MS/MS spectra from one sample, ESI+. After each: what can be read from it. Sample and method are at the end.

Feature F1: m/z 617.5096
57.0704;5 [C4H9+]|67.0546;3 [C5H7+]|69.0703;7 [C5H9+]|71.0859;3 [C5H11+]|
81.0701;16 [C6H9+]|83.0857;9 [C6H11+]|95.0857;20 [C7H11+]|97.1011;8 [C7H13+]|
98.1045;11|105.0698;3 [C8H9+]|107.0854;3 [C8H11+]|109.1012;12 [C8H13+]|
121.1008;6|123.1162;11|135.1162;3 [C10H15+]|309.2763;3 [C18H38NaO2+]|
321.2776;47|617.5090;100 [C37H70NaO5+ precursor]
Likely formula C37H70O5 ([M+Na]+, ion C37H70NaO5+). Likely class: Glycerolipids. Estimated probability 0.94. It comes off at 529 s.

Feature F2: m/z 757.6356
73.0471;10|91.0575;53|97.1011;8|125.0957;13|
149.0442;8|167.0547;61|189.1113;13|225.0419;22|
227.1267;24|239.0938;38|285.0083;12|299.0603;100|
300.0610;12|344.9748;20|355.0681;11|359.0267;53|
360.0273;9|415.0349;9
Reads as siloxane background ion. Estimated probability 0.95. It comes off at 520 s.

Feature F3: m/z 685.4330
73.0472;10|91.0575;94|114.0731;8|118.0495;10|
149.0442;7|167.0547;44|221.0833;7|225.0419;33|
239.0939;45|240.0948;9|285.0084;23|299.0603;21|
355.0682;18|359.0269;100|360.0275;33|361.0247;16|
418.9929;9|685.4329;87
Reads as siloxane background ion. Estimated probability 0.95. It comes off at 518 s.

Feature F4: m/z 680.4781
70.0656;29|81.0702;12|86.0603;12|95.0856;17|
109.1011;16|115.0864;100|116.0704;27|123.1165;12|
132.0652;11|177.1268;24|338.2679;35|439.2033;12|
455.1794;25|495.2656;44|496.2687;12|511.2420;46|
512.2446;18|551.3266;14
Ion formula probably C42H67NO4P+. Another ion of the same compound would help confirm this. It comes off at 540 s.

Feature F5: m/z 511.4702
57.0704;80 [C4H9+]|71.0859;71 [C5H11+]|85.1014;58 [C6H13+]|99.1168;9 [C7H15+]|
101.0596;35 [C5H9O2+]|111.0438;35 [C6H7O2+]|129.0542;51 [C6H9O3+]|147.0645;34 [C6H11O4+]|
249.0124;6|305.0744;12|323.0849;8|343.0536;86|
344.0569;15|379.1471;5|399.1161;100|400.1198;22|
455.1783;50|456.1822;12
Composition C32H63O4+; not identified further. Likely class: Fatty Acyls. This scan alone may not settle the call. Estimated probability 0.96. It comes off at 516 s.

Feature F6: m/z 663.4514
55.0294;7|57.0700;3|115.0864;4|136.0612;5|
383.1397;9 [C22H24O4P+]|439.2018;46 [C26H32O4P+]|440.2048;9|495.2644;100 [C30H40O4P+]|
496.2675;23|551.3270;12 [C34H48O4P+]|552.3296;3
Likely Tris(2,4-di-tert-butylphenyl)phosphate, CC(C)(C)c1ccc(OP(=O)(Oc2ccc(C(C)(C)C)cc2C(C)(C)C)Oc2ccc(C(C)(C)C)cc2C(C)(C)C)c(C(C)(C)C)c1 (C42H63O4P, [M+H]+). Likely class: Organic phosphoric acids and derivatives. Estimated probability 0.81. It comes off at 526 s.
Candidates for C42H63O4P [M+H]+, with the chance of each: Tris(2,4-di-tert-butylphenyl)phosphate, CC(C)(C)c1ccc(OP(=O)(Oc2ccc(C(C)(C)C)cc2C(C)(C)C)Oc2ccc(C(C)(C)C)cc2C(C)(C)C)c(C(C)(C)C)c1 (81%); not listed (19%)

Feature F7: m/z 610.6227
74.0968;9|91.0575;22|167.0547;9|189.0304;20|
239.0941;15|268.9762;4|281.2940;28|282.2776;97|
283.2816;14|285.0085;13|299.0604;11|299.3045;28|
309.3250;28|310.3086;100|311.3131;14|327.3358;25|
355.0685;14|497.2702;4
By mass alone: 74.0968 C4H12N+. Tentative formulas, best first: C38H80N3O2+ (59% of fragment height). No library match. It comes off at 527 s.

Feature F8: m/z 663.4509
55.0297;6|57.0706;3|136.0612;5|383.1393;9 [C22H24O4P+]|
439.2019;45 [C26H32O4P+]|440.2054;8|495.2644;100 [C30H40O4P+]|496.2677;22|
551.3266;11 [C34H48O4P+]|552.3293;3
Likely Tris(2,4-di-tert-butylphenyl)phosphate, CC(C)(C)c1ccc(OP(=O)(Oc2ccc(C(C)(C)C)cc2C(C)(C)C)Oc2ccc(C(C)(C)C)cc2C(C)(C)C)c(C(C)(C)C)c1 (C42H63O4P, [M+H]+). Likely class: Organic phosphoric acids and derivatives. Estimated probability 0.81. It comes off at 536 s.
Candidates for C42H63O4P [M+H]+, with the chance of each: Tris(2,4-di-tert-butylphenyl)phosphate, CC(C)(C)c1ccc(OP(=O)(Oc2ccc(C(C)(C)C)cc2C(C)(C)C)Oc2ccc(C(C)(C)C)cc2C(C)(C)C)c(C(C)(C)C)c1 (81%); not listed (19%)

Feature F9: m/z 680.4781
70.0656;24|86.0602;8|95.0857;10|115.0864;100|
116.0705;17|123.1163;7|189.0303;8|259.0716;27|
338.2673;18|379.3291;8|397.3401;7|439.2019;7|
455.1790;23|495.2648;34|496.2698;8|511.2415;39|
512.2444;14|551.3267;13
Ion formula probably C42H67NO4P+. Another ion of the same compound would help confirm this. Much of the strong signal is not assigned to this ion. It comes off at 529 s.

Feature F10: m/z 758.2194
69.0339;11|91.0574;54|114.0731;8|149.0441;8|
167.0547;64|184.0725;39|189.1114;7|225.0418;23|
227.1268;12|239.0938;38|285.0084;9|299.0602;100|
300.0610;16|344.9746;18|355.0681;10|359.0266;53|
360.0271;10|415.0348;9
Reads as siloxane background ion. Estimated probability 0.95. It comes off at 519 s.

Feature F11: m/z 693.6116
60.0813;9 [C3H10N+]|70.0656;30 [C4H8N+]|81.0701;8 [C6H9+]|83.0858;9 [C6H11+]|
95.0856;12 [C7H11+]|97.1012;9 [C7H13+]|109.1009;9 [C8H13+]|115.0864;100 [C5H11N2O+]|
116.0704;49 [C5H10NO2+]|118.0496;10 [C4H8NO3+]|129.1018;25 [C6H13N2O+]|184.0727;18 [C9H12O4+•]|
350.2675;26 [C21H36NO3+]|352.2831;68 [C21H38NO3+]|353.2861;12|411.3569;14 [C24H47N2O3+]|
495.2642;7|693.6132;35 [C42H81N2O5+ precursor]
Ion formula probably C42H81N2O5+. This scan alone may not settle the call. Estimated probability 0.70. It comes off at 518 s.
Candidates for C42H80N2O5 [M+H]+, with the chance of each: CCCCCCCCC=CCCCCCCCC(=O)OC(CCCCCCCCCC)CCCCCCCC(=O)NC(CCCN)C(=O)O (9%); CCCCCCCCC=CCCCCCCCC(=O)OC(CCCCCCCCCCCCCCCC)CC(=O)NC(CCCN)C(=O)O (in silico) (4%); CCCCCCCCCCCCCCCC(CC(=O)NC(CCCN)C(=O)O)OC(=O)CCCCCCCCCC1CC1CCCCCC (3%); not listed (84%)

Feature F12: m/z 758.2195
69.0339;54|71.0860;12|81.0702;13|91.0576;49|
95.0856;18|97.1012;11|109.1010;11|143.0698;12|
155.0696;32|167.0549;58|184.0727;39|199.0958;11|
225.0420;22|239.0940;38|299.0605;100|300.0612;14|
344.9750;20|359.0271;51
Reads as siloxane background ion. Estimated probability 0.95. It comes off at 541 s.

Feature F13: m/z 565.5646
281.2943;21 [C18H37N2+]|282.2778;100 [C18H36NO+]|283.2813;13|299.3047;11 [C18H39N2O+]|
309.3251;20 [C20H41N2+]|310.3088;93 [C20H40NO+]|311.3124;15|327.3356;9 [C20H43N2O+]
Likely N-[2-(hexadecanoylamino)ethyl]octadecanamide, CCCCCCCCCCCCCCCCCC(=O)NCCNC(=O)CCCCCCCCCCCCCCC or a close isomer (C36H72N2O2, [M+H]+). Likely class: Fatty Acyls. Estimated probability 0.73. It comes off at 535 s.
Candidates for C36H72N2O2 [M+H]+, with the chance of each: N-[2-(hexadecanoylamino)ethyl]octadecanamide, CCCCCCCCCCCCCCCCCC(=O)NCCNC(=O)CCCCCCCCCCCCCCC (73%); not listed (27%)

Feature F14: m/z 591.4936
57.0703;32 [C4H9+]|69.9934;23|69.9978;9|70.0012;11|
70.0042;16|71.0860;16 [C5H11+]|81.0703;18 [C6H9+]|83.0858;17 [C6H11+]|
85.1014;11 [C6H13+]|95.0858;18 [C7H11+]|97.1012;11 [C7H13+]|98.1068;13|
109.1013;16 [C8H13+]|308.2932;17|310.3091;51|311.3110;13|
313.2730;78 [C19H37O3+]|314.2761;100
Ion formula probably C35H68NaO5+. This scan alone may not settle the call. Estimated probability 0.81. It comes off at 536 s.

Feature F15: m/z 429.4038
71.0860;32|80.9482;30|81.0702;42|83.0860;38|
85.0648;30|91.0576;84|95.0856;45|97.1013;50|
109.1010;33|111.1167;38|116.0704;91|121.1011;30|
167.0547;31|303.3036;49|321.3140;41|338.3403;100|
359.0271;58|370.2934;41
Neutral losses: C3H9NO2 to 338.3403. By mass alone: 116.0704 C5H10NO2+, 111.1167 C8H15+, 109.1010 C8H13+, 97.1013 C7H13+, 95.0856 C7H11+, 85.0648 C5H9O+, 83.0860 C6H11+, 81.0702 C6H9+, 71.0860 C5H11+. Formula: undetermined. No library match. It comes off at 520 s.

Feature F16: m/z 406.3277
80.9482;3|98.1084;4|360.3221;100 [C22H43NNaO+ (loss of CH2O2)]|361.3256;18|
406.3275;21 [C23H45NNaO3+ precursor]
Ion formula probably C23H45NNaO3+. This scan alone may not settle the call. Estimated probability 0.81. It comes off at 527 s.

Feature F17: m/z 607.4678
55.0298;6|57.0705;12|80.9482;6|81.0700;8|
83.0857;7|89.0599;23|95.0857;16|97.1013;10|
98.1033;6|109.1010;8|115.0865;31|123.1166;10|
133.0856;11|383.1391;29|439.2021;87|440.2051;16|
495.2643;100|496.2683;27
By mass alone: 115.0865 C5H11N2O+, 109.1010 C8H13+, 97.1013 C7H13+, 95.0857 C7H11+, 89.0599 C4H9O2+, 83.0857 C6H11+, 81.0700 C6H9+, 57.0705 C4H9+, 55.0298 C2H3N2+. Often a marker: 89.0599 (polyethylene glycol unit); isomers are possible. Formula: undetermined. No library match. It comes off at 541 s.

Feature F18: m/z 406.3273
80.9480;3|98.1041;4|360.3219;100 [C22H43NNaO+ (loss of CH2O2)]|361.3253;17|
406.3279;19 [C23H45NNaO3+ precursor]
Ion formula probably C23H45NNaO3+. This scan alone may not settle the call. Estimated probability 0.77. It comes off at 516 s.
Candidates for C23H45NO3 [M+Na]+, with the chance of each: Serinolamide A, CCCCCCCCCCCCCC=CCCC(=O)N(C)C(CO)COC (19%); not listed (81%)

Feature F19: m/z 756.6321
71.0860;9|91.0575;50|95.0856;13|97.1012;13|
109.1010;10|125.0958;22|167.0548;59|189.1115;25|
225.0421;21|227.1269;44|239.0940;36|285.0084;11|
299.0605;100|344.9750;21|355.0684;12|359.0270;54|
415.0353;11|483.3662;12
Reads as siloxane background ion. Estimated probability 0.95. It comes off at 520 s.

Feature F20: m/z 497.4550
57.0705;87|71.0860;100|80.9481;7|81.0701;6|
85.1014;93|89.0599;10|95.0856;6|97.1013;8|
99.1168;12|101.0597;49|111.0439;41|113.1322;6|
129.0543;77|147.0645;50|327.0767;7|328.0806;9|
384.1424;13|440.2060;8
Tentative formulas, best first: C31H61O4+ (84% of fragment height). If right, neutral C31H60O4, [M+H]+. Assuming C31H61O4+: assigned ions: 147.0645 C6H11O4+, 129.0543 C6H9O3+, 113.1322 C8H17+, 111.0439 C6H7O2+, 101.0597 C5H9O2+, 99.1168 C7H15+, 97.1013 C7H13+, 95.0856 C7H11+, 85.1014 C6H13+, 81.0701 C6H9+, 71.0860 C5H11+, 57.0705 C4H9+. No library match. It comes off at 528 s.

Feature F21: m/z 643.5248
57.0705;3 [C4H9+]|71.0859;5 [C5H11+]|81.0702;10 [C6H9+]|89.0600;4|
95.0858;9 [C7H11+]|97.1013;6 [C7H13+]|98.1040;12|98.1098;5|
109.1010;5 [C8H13+]|123.1162;4|135.1165;3 [C10H15+]|154.9281;3|
202.1066;3|337.2719;13|341.3028;21|342.3076;3|
359.2533;11|643.5238;100 [C39H72NaO5+ precursor]
Composition C39H72NaO5+; not identified further. Likely class: Glycerolipids. Estimated probability 0.99. It comes off at 539 s.

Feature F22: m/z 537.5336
281.2942;21 [C18H37N2+]|282.2778;100 [C18H36NO+]|283.2813;14|299.3045;11 [C18H39N2O+]
Tentatively N-[2-(hexadecanoylamino)ethyl]hexadecanamide, CCCCCCCCCCCCCCCC(=O)NCCNC(=O)CCCCCCCCCCCCCCC or a related isomer (C34H68N2O2, [M+H]+). Likely class: Fatty Acyls. Estimated probability 0.68. It comes off at 524 s.
Candidates for C34H68N2O2 [M+H]+, with the chance of each: N-[2-(hexadecanoylamino)ethyl]hexadecanamide, CCCCCCCCCCCCCCCC(=O)NCCNC(=O)CCCCCCCCCCCCCCC (68%); not listed (32%)

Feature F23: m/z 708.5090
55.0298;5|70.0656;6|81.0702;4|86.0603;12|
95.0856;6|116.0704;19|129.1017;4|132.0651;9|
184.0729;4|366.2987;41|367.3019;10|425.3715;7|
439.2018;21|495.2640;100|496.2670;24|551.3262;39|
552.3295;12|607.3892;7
By mass alone: 132.0651 C5H10NO3+, 116.0704 C5H10NO2+, 95.0856 C7H11+, 86.0603 C4H8NO+, 70.0656 C4H8N+, 55.0298 C2H3N2+. Formula: undetermined. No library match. It comes off at 517 s.

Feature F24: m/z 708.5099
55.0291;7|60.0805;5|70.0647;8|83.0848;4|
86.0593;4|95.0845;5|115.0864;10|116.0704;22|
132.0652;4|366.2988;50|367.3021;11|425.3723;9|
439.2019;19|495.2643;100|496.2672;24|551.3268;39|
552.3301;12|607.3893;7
By mass alone: 116.0704 C5H10NO2+, 115.0864 C5H11N2O+, 70.0647 C4H8N+, 55.0291 C2H3N2+. Formula: undetermined. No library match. It comes off at 528 s.

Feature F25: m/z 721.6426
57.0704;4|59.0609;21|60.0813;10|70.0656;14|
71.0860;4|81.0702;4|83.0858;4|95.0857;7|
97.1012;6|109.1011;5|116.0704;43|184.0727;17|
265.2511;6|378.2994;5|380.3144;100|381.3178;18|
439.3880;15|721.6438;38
By mass alone: 116.0704 C5H10NO2+, 97.1012 C7H13+, 95.0857 C7H11+, 70.0656 C4H8N+, 60.0813 C3H10N+, 59.0609 C2H7N2+. Tentative formulas, best first: C44H85N2O5+ (91% of fragment height). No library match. It comes off at 525 s.

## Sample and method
Source: Mus musculus
MS platform: Q Exactive Plus
Study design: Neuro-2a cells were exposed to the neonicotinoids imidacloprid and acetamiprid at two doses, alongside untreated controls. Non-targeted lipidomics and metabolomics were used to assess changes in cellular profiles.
Strain: Neuro-2a
Material: cells
Treatment: imidacloprid
Dataset: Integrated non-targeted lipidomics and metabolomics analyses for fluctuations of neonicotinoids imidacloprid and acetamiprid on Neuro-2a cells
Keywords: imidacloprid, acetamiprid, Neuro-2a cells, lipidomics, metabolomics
